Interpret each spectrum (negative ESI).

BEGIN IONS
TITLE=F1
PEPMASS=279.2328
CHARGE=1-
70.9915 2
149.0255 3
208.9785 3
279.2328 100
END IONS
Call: Best ion formula, uncertain: C18H31O2-. May be an in-source fragment. Retention time: 12.1 min. Energy setting: 40.

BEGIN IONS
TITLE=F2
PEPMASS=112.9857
68.9957 100 CF3-
73.9166 5
END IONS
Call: [M-H]- of C2HF3O2; a weak lead is Trifluoroacetic acid, O=C(O)C(F)(F)F or something close to it. (p = 0.51). Retention time: 12.2 min. Energy setting: 40.
Possible structures for C2HF3O2 [M-H]- (probability): Trifluoroacetic acid, O=C(O)C(F)(F)F, p=0.47 | other, p=0.53

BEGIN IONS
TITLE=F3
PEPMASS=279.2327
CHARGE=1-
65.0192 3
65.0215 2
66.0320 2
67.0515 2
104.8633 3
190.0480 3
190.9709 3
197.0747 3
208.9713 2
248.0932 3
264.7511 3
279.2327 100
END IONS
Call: Best ion formula, uncertain: C18H31O2-. May be an in-source fragment. Retention time: 12.2 min. Energy setting: 40.

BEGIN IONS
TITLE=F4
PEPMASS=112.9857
61.0486 5
68.9957 100 CF3-
74.0019 5
END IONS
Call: Tentatively Trifluoroacetic acid, O=C(O)C(F)(F)F (C2HF3O2, [M-H]-). Likely class: Carboxylic acids and derivatives. (p = 0.55). Retention time: 12.2 min. Energy setting: 40.
Possible structures for C2HF3O2 [M-H]- (probability): Trifluoroacetic acid, O=C(O)C(F)(F)F, p=0.55 | 2,2-difluoro-2-hydroxyacetyl fluoride, O=C(F)C(O)(F)F, p=0.10 | 3,3,4-trifluorodioxetane, FC1OOC1(F)F, p=0.04 | other, p=0.31

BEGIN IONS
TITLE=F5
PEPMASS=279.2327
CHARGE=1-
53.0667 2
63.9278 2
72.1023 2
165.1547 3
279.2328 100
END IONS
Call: Best ion formula, uncertain: C18H31O2-. Retention time: 12.3 min. Energy setting: 40.

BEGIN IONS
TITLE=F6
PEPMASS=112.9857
68.9957 100 CF3-
77.0505 5
100.0821 5
112.9858 6 precursor
END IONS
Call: Tentatively Trifluoroacetic acid, O=C(O)C(F)(F)F (C2HF3O2, [M-H]-). Likely class: Carboxylic acids and derivatives. (p = 0.55). Retention time: 12.4 min. Energy setting: 40.
Possible structures for C2HF3O2 [M-H]- (probability): Trifluoroacetic acid, O=C(O)C(F)(F)F, p=0.55 | 2,2-difluoro-2-hydroxyacetyl fluoride, O=C(F)C(O)(F)F, p=0.10 | 3,3,4-trifluorodioxetane, FC1OOC1(F)F, p=0.04 | other, p=0.31

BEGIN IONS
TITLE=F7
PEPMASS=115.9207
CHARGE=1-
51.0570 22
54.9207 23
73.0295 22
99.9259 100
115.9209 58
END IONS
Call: Likely inorganic or metal-containing ion. (p = 0.65). Retention time: 12.4 min. Energy setting: 40.

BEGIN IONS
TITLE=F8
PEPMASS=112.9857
68.9957 100 CF3-
69.0727 4
78.0232 4
83.9959 4
92.0615 4
112.9858 5 precursor
END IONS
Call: Tentatively Trifluoroacetic acid, O=C(O)C(F)(F)F (C2HF3O2, [M-H]-). (p = 0.56). Retention time: 12.4 min. Energy setting: 40.
Possible structures for C2HF3O2 [M-H]- (probability): Trifluoroacetic acid, O=C(O)C(F)(F)F, p=0.56 | 2,2-difluoro-2-hydroxyacetyl fluoride, O=C(F)C(O)(F)F, p=0.10 | 3,3,4-trifluorodioxetane, FC1OOC1(F)F, p=0.04 | other, p=0.30

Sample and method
Organism or sample type: Homo sapiens
Acquired on: Thermo Q Exactive HF-X Orbitrap
Sample metadata: material: monocytes (cultured cells); treatment: beta-glucan plus physiologic carbon sources; method: reversed phase C18, negative mode; chromatography: Reversed phase; ACQUITY UPLC BEH C18 (100 x 2.1mm,1.7um); sample source: Cultured cells
Project: Lactate activates trained immunity by fueling the tricarboxylic acid cycle and regulating histone lactylation
Accession: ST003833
